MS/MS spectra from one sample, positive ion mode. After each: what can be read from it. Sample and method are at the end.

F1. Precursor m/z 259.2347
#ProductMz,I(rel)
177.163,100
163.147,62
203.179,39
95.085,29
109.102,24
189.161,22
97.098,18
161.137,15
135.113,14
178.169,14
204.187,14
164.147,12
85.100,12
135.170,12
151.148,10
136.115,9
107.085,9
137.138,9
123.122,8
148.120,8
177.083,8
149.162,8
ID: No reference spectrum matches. No formula scored well. Low-mass fragments fit 85.100 C6H13+. RT = 7.3 min

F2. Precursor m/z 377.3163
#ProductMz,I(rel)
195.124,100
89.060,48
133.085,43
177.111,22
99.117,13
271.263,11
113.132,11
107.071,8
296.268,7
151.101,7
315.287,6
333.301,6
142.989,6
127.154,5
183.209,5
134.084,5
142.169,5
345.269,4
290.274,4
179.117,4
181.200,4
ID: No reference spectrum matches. No formula scored well. Low-mass fragments fit 113.132 C8H17+, 99.117 C7H15+, 89.060 C4H9O2+. Possible markers: 89.060 (polyethylene glycol unit). RT = 7.1 min

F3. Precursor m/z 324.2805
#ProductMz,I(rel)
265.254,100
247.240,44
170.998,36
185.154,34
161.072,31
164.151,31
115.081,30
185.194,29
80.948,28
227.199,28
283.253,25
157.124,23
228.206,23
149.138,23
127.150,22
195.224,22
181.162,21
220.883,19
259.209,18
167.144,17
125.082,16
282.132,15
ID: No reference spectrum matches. No formula scored well. Low-mass fragments fit 149.138 C5H17N4O+. RT = 7.8 min

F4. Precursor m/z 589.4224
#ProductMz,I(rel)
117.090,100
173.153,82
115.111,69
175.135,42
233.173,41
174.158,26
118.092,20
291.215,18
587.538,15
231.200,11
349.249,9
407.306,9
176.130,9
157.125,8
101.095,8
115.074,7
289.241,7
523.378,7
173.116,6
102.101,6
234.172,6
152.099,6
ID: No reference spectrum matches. Ranked ion formulas (unconfirmed): C34H57N2O6+ 0.08. Low-mass fragments fit 102.101 C4H12N3+. RT = 8.8 min

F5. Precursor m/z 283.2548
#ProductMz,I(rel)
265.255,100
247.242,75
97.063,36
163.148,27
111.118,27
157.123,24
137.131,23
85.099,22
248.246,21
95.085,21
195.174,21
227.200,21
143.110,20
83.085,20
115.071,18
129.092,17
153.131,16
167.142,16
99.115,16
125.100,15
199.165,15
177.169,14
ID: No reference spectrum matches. No formula scored well. Low-mass fragments fit 83.085 C6H11+. RT = 7.8 min

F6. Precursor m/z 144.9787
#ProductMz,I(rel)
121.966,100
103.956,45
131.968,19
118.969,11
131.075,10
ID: Likely inorganic or metal-containing ion. A better scan would help confirm this. RT = 8.6 min

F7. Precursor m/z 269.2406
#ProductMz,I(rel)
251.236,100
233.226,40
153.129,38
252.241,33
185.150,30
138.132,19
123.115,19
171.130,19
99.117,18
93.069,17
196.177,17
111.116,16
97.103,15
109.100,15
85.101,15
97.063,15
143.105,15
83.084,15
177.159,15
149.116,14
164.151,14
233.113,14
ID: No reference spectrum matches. No formula scored well. RT = 7.5 min

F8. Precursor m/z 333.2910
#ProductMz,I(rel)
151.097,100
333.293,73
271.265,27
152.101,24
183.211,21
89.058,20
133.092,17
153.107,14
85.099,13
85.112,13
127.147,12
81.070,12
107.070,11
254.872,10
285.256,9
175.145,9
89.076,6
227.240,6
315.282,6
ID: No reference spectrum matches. No formula scored well. Low-mass fragments fit 127.147 C9H19+, 107.070 C4H11O3+, 89.058 C4H9O2+. Possible markers: 89.058 (polyethylene glycol unit). RT = 7.1 min

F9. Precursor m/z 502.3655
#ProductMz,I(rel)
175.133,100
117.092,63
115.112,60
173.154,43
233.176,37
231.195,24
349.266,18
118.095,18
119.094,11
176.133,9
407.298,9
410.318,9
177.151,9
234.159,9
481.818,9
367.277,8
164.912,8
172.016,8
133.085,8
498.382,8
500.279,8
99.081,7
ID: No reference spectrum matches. No formula scored well. Low-mass fragments fit 117.092 C6H13O2+. RT = 8.3 min

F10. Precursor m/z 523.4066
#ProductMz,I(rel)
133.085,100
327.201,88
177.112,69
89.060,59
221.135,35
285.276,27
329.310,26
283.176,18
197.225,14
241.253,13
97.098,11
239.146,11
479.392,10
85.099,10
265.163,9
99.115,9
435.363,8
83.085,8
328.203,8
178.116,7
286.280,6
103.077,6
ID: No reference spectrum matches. No formula scored well. Low-mass fragments fit 99.115 C7H15+, 89.060 C4H9O2+, 85.099 C6H13+, 83.085 C6H11+. Possible markers: 89.060 (polyethylene glycol unit). RT = 7.3 min

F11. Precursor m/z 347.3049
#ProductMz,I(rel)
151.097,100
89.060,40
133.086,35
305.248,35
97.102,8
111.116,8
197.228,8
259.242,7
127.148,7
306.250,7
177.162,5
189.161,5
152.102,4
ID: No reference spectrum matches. No formula scored well. Low-mass fragments fit 127.148 C9H19+, 111.116 C8H15+, 97.102 C7H13+, 89.060 C4H9O2+. Possible markers: 89.060 (polyethylene glycol unit). RT = 7.4 min

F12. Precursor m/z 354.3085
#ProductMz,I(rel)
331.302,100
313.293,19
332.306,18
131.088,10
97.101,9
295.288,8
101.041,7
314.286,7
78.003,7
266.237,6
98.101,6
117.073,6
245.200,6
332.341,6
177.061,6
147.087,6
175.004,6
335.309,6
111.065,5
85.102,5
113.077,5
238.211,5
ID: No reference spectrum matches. No formula scored well. Low-mass fragments fit 111.065 C4H7N4+, 97.101 C7H13+, 85.102 C6H13+. RT = 7.5 min

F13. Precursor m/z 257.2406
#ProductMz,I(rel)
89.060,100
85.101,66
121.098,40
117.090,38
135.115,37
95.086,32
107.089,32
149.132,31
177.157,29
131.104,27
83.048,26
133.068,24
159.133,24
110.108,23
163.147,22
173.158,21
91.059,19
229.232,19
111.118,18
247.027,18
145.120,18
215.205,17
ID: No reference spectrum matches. No formula scored well. RT = 7.6 min

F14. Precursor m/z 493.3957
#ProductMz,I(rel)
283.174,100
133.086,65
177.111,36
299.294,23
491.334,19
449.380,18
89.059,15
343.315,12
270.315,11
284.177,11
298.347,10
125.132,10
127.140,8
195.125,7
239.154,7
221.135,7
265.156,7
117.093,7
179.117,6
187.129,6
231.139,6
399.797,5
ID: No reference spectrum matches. No formula scored well. Low-mass fragments fit 125.132 C9H17+, 89.059 C4H9O2+. Possible markers: 89.059 (polyethylene glycol unit). RT = 7.7 min

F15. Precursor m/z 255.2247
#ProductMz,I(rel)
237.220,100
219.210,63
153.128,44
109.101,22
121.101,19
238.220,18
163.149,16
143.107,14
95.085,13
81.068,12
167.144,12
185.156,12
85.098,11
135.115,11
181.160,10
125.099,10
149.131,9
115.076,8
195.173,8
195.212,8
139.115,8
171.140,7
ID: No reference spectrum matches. No formula scored well. RT = 7.2 min

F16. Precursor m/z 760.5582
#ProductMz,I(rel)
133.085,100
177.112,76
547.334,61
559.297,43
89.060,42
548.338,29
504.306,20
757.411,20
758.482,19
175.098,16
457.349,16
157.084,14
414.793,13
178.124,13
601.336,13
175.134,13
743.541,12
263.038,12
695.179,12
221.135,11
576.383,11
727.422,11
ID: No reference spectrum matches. No formula scored well. Low-mass fragments fit 89.060 C4H9O2+. Possible markers: 89.060 (polyethylene glycol unit). RT = 7.2 min

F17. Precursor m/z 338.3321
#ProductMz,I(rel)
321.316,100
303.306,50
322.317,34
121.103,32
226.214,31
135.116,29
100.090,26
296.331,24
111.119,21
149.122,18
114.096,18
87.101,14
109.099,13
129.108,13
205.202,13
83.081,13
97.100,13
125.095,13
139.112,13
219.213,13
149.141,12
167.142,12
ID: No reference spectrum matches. No formula scored well. Low-mass fragments fit 121.103 C9H13+, 97.100 C7H13+. RT = 8.4 min

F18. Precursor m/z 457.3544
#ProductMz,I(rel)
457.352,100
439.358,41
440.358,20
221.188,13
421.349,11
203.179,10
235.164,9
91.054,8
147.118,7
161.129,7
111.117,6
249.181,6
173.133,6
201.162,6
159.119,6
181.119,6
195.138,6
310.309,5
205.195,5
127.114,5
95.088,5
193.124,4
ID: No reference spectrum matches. No formula scored well. Low-mass fragments fit 111.117 C8H15+. RT = 7.3 min

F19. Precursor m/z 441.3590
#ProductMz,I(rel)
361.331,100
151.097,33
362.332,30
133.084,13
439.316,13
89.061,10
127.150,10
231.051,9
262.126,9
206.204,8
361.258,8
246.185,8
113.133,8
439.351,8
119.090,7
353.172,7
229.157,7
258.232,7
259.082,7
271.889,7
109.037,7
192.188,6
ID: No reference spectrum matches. No formula scored well. Low-mass fragments fit 127.150 C9H19+, 113.133 C8H17+, 89.061 C4H9O2+. RT = 7.6 min

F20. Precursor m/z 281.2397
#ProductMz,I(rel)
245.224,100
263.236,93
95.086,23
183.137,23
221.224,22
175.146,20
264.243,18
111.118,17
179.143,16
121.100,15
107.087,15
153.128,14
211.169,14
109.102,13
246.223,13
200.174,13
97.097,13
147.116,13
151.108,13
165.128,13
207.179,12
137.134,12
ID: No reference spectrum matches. No formula scored well. RT = 7.4 min

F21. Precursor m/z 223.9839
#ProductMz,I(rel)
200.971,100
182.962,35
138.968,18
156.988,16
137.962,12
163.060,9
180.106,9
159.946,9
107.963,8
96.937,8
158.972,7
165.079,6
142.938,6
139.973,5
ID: Likely inorganic or metal-containing ion. RT = 8.6 min

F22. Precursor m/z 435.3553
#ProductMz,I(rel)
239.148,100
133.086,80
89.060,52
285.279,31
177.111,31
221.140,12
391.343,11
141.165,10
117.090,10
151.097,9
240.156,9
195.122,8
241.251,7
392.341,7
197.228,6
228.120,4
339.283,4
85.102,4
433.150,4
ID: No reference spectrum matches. No formula scored well. Low-mass fragments fit 141.165 C10H21+, 89.060 C4H9O2+. Possible markers: 89.060 (polyethylene glycol unit). RT = 7.4 min

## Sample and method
Sample origin: Homo sapiens
MS platform: maXis
Preparation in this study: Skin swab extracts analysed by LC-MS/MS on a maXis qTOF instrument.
Material: skin swab extract
Data set: skin swabs
Tags: skin swabs, lesions
